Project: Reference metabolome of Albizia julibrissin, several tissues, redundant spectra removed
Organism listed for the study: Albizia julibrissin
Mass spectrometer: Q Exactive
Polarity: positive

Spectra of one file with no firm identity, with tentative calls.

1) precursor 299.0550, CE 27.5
VS, over 70%: 299.0551 [C16H11O6+ precursor]
M, 10 to 30%: 68.9979 [C3HO2+] 155.0492 [C11H7O+] 183.0442 [C12H7O2+] 229.0497 [C13H9O4+ (C3H2O2 lost)]
W, up to 10%: 129.0699 137.0234 [C7H5O3+] 141.0700 157.0651 169.0646 [C12H9O+] 173.0599 181.0650 [C13H9O+] 185.0598 [C12H9O2+] 197.0600 [C13H9O2+] 201.0545 [C12H9O3+ (C4H2O3 lost)] 203.0705 211.0390 [C13H7O3+ (C3H4O3 lost)] 215.0703 [C13H11O3+ (C3O3 lost)] 225.0550 [C14H9O3+ (C2H2O3 lost)] 243.0648 [C14H11O4+ (C2O2 lost)] 253.0490 [C15H9O4+ (CH2O2 lost)] 271.0609 [C15H11O5+ (CO lost)]
Result: Ion C16H11O6+, likely [M+H]+ of C16H10O6; structure open. (p = 0.84)

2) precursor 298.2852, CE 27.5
VS, over 70%: 72.0816 [C4H10N+] 210.1853 [C13H24NO+ (C4H12N2 lost)]
S, 30 to 70%: 98.0605 [C5H8NO+] 281.2588 [C17H33N2O+ (NH3 lost)] 298.2853 [C17H36N3O+ precursor]
M, 10 to 30%: 69.0707 [C5H9+] 172.1334 227.2118 [C13H27N2O+ (C4H9N lost)]
W, up to 10%: 55.0551 [C4H7+] 79.0549 [C6H7+] 81.0704 [C6H9+] 84.0814 [C5H10N+] 91.0547 [C7H7+] 93.0704 [C7H9+] 97.0653 [C6H9O+] 100.0761 [C5H10NO+] 107.0859 [C8H11+] 112.0760 [C6H10NO+] 133.1010 [C10H13+] 135.1169 [C10H15+] 136.0620 182.1531
Result: Ion C17H36N3O+, likely [M+H]+ of C17H35N3O; structure open. (p = 0.90)

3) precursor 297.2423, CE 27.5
VS, over 70%: 55.0551 [C4H7+] 67.0550 [C5H7+] 81.0706 [C6H9+]
S, 30 to 70%: 69.0707 [C5H9+] 79.0549 [C6H7+] 83.0861 [C6H11+] 93.0704 [C7H9+] 95.0860 [C7H11+] 97.1018 [C7H13+] 107.0860 [C8H11+] 109.1015 [C8H13+] 125.0965 [C8H13O+] 135.1167 [C10H15+] 279.2318 [C18H31O2+ (H2O lost)]
M, 10 to 30%: 91.0549 [C7H7+] 97.0653 [C6H9O+] 105.0707 [C8H9+] 119.0857 [C9H11+] 123.1173 [C9H15+] 189.1119 261.2209 [C18H29O+ (2 H2O lost)] 266.1267
Result: Tentatively the lipid FA 18:1;O2 (C18H34O4, [M+H-H2O]+). (p = 0.54)

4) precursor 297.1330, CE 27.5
VS, over 70%: 119.0857 [C9H11+]
S, 30 to 70%: 91.0547 [C7H7+] 93.0704 [C7H9+] 147.0804 [C10H11O+]
M, 10 to 30%: 97.0289 [C5H5O2+] 117.0701 [C9H9+] 136.0617
W, up to 10%: 55.0187 [C3H3O+] 67.0549 [C5H7+] 69.0343 [C4H5O+] 72.0815 79.0549 [C6H7+] 81.0705 [C6H9+] 85.0291 [C4H5O2+] 95.0497 [C6H7O+] 95.0859 [C7H11+] 103.0545 [C8H7+] 105.0703 [C8H9+] 121.0651 [C8H9O+] 129.0696 [C10H9+] 135.0806 [C9H11O+] 165.0911 [C10H13O2+]
Result: Ion C15H21O6+, likely [M+H]+ of C15H20O6; structure open. (p = 0.74)

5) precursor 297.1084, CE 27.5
VS, over 70%: 136.0756 [C8H10NO+]
S, 30 to 70%: 85.0403 [C3H5N2O+] 88.0399 [C3H6NO2+] 119.0494 [C8H7O+] 122.0715 123.0443 [C7H7O2+] 136.0618 165.0548 [C9H9O3+] 182.0812 [C9H12NO3+] 251.1024 [C12H15N2O4+ (CH2O2 lost)]
M, 10 to 30%: 91.0545 [C7H7+] 107.0496 [C7H7O+] 146.0601 [C9H8NO+] 147.0441 [C9H7O2+] 163.0865 [C9H11N2O+] 216.0657 [C12H10NO3+ (CH7NO3 lost)] 237.0869 [C11H13N2O4+ (C2H4O2 lost)] 262.0719 [C13H12NO5+ (H2O + NH3 lost)]
W, up to 10%: 70.0659 [C4H8N+] 84.0815 [C5H10N+] 135.0681 198.0543 [C12H8NO2+ (CH9NO4 lost)]
Result: Likely Aspartyltyrosine, NC(CC(=O)O)C(=O)NC(Cc1ccc(O)cc1)C(=O)O or a close isomer (C13H16N2O6, [M+H]+). Likely class: Carboxylic acids and derivatives. (p = 0.71).
Chance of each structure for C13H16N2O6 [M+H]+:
Aspartyltyrosine, NC(CC(=O)O)C(=O)NC(Cc1ccc(O)cc1)C(=O)O: 0.71
NC(CC(=O)NC(Cc1ccc(O)cc1)C(=O)O)C(=O)O: 0.04
none of these: 0.25

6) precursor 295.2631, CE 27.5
VS, over 70%: 265.1222
S, 30 to 70%: 69.0706 [C5H9+] 81.0704 [C6H9+] 95.0860 [C7H11+] 97.1018 [C7H13+] 107.0859 [C8H11+] 109.1018 [C8H13+] 234.1029 235.0749 245.2262 [C18H29+ (CH6O2 lost)] 250.0984 263.2363 [C18H31O+ (CH4O lost)]
M, 10 to 30%: 55.0551 [C4H7+] 57.0706 [C4H9+] 59.0759 67.0550 [C5H7+] 83.0864 [C6H11+] 91.0546 [C7H7+] 111.1174 [C8H15+] 123.1169 [C9H15+] 219.0799
Result: Composition C19H35O2+; not identified further. Likely class: Fatty Acyls. (p = 0.96)

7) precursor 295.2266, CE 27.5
VS, over 70%: 67.0552 [C5H7+] 70.0105 81.0705 [C6H9+] 93.0704 [C7H9+] 179.1425 [C12H19O+]
S, 30 to 70%: 55.0551 [C4H7+] 69.0343 [C4H5O+] 69.0707 [C5H9+] 71.0863 [C5H11+] 79.0549 [C6H7+] 91.0549 [C7H7+] 95.0860 [C7H11+] 99.0811 [C6H11O+] 105.0699 [C8H9+] 107.0859 [C8H11+] 119.0854 [C9H11+] 121.1016 [C9H13+] 135.1172 [C10H15+] 151.1115 [C10H15O+]
M, 10 to 30%: 83.0499 [C5H7O+] 133.1017 [C10H13+] 277.2166 [C18H29O2+ (H2O lost)]
Result: Tentatively the lipid FA 18:3;O (C18H30O3, [M+H]+). (p = 0.52)

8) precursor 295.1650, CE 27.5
VS, over 70%: 207.0652 [C11H11O4+ (C4H12N2 lost)]
S, 30 to 70%: 91.0548 [C7H7+] 119.0494 [C8H7O+] 136.0757 [C8H10NO+] 147.0440 [C9H7O2+] 175.0390
M, 10 to 30%: 72.0815 [C4H10N+] 120.0810 [C8H10N+] 295.1650 [C15H23N2O4+ precursor]
W, up to 10%: 84.0814 [C5H10N+] 86.0971 [C5H12N+] 89.1080 [C4H13N2+] 278.1380 [C15H20NO4+ (NH3 lost)]
Result: [M+H]+ of C15H22N2O4; best candidate, uncertain: Sinapoylputrescine, COc1cc(C=CC(=O)NCCCCN)cc(OC)c1O. (p = 0.63).
Chance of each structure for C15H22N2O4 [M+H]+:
Sinapoylputrescine, COc1cc(C=CC(=O)NCCCCN)cc(OC)c1O: 0.63
none of these: 0.37

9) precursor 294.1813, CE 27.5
VS, over 70%: 84.0814 [C5H10N+]
M, 10 to 30%: 129.1024 [C6H13N2O+]
W, up to 10%: 56.0504 [C3H6N+] 56.9656 120.0811 [C8H10N+] 147.1128 [C6H15N2O2+] 277.1555 [C15H21N2O3+ (NH3 lost)]
Result: Tentatively Lysylphenylalanine, NCCCCC(N)C(=O)NC(Cc1ccccc1)C(=O)O or a related isomer (C15H23N3O3, [M+H]+). Likely class: Carboxylic acids and derivatives. (p = 0.55).
Chance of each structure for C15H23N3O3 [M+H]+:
Lysylphenylalanine, NCCCCC(N)C(=O)NC(Cc1ccccc1)C(=O)O: 0.55
phenylalanyllysine, NCCCCC(NC(=O)C(N)Cc1ccccc1)C(=O)O: 0.06
none of these: 0.39

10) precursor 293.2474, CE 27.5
VS, over 70%: 81.0706 [C6H9+]
S, 30 to 70%: 67.0551 [C5H7+] 95.0861 [C7H11+]
M, 10 to 30%: 55.0551 [C4H7+] 69.0707 [C5H9+] 79.0550 [C6H7+] 93.0705 [C7H9+] 107.0861 [C8H11+] 109.1014 [C8H13+] 121.1015 [C9H13+] 275.2008 293.2473 [C19H33O2+ precursor]
W, up to 10%: 83.0861 [C6H11+] 91.0547 [C7H7+] 95.0496 [C6H7O+] 105.0701 [C8H9+] 107.0494 [C7H7O+] 109.0653 [C7H9O+] 119.0858 [C9H11+] 131.0857 [C10H11+] 145.1010 [C11H13+] 147.1168 [C11H15+]
Result: Tentatively the lipid FA 18:3 methyl ester (C19H32O2, [M+H]+). (p = 0.58)

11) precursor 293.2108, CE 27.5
VS, over 70%: 81.0706 [C6H9+] 91.0548 [C7H7+] 105.0702 [C8H9+] 275.2003 [C18H27O2+ (H2O lost)]
S, 30 to 70%: 53.0394 [C4H5+] 67.0550 [C5H7+] 69.0707 [C5H9+] 79.0549 [C6H7+] 81.0342 [C5H5O+] 93.0704 [C7H9+] 95.0496 [C6H7O+] 95.0861 [C7H11+] 97.0654 [C6H9O+] 107.0859 [C8H11+] 119.0859 [C9H11+] 133.1011 [C10H13+] 293.2107 [C18H29O3+ precursor]
M, 10 to 30%: 55.0186 [C3H3O+] 55.0550 [C4H7+] 107.0494 [C7H7O+] 145.1011 [C11H13+] 179.1434 [C12H19O+]
Result: Ion C18H29O3+, likely [M+H]+ of C18H28O3; structure open. Likely class: Fatty Acyls. (p = 0.80)

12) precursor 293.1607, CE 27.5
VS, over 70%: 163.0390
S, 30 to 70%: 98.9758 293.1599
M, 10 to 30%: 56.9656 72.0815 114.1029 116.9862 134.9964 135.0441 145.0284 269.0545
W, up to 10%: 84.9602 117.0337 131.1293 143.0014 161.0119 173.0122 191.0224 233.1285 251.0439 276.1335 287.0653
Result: Fragments with one fitting formula: 131.1293 C5H15N4+, 114.1029 C5H12N3+.

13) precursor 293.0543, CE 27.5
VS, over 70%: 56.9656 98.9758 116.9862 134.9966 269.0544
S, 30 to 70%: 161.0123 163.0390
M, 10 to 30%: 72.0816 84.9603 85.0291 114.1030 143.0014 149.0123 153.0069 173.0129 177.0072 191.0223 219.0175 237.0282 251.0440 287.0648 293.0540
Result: Reads as calcium adduct ion (CaC9H17O8+). (p = 0.84)

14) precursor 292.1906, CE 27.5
VS, over 70%: 292.1907 [C17H26NO3+ precursor]
M, 10 to 30%: 118.0654 [C8H8N+] 162.0914 [C10H12NO+] 185.0994 230.1540 [C15H20NO+ (C2H6O2 lost)]
W, up to 10%: 55.0550 [C4H7+] 67.0549 [C5H7+] 71.0863 [C5H11+] 91.0547 [C7H7+] 92.0501 [C6H6N+] 99.0808 [C6H11O+] 117.0575 119.0735 [C8H9N+•] 122.0273 130.0654 [C9H8N+] 132.0808 [C9H10N+] 147.0439 [C9H7O2+] 159.0840 163.0991 [C10H13NO+•] 175.0867 177.0544 [C10H9O3+] 202.1591 [C14H20N+ (C3H6O3 lost)]
Result: Ion C17H26NO3+, likely [M+H]+ of C17H25NO3; structure open. (p = 0.71)

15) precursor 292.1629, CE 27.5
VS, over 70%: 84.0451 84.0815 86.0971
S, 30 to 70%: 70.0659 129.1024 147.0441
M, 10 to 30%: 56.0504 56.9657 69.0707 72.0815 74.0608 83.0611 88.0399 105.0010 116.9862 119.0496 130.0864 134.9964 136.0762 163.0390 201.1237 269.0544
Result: Fragments with one fitting formula: 136.0762 C8H10NO+, 130.0864 C6H12NO2+, 129.1024 C6H13N2O+. Commonly read as 136.0762 (tyrosine immonium), though other structures fit.
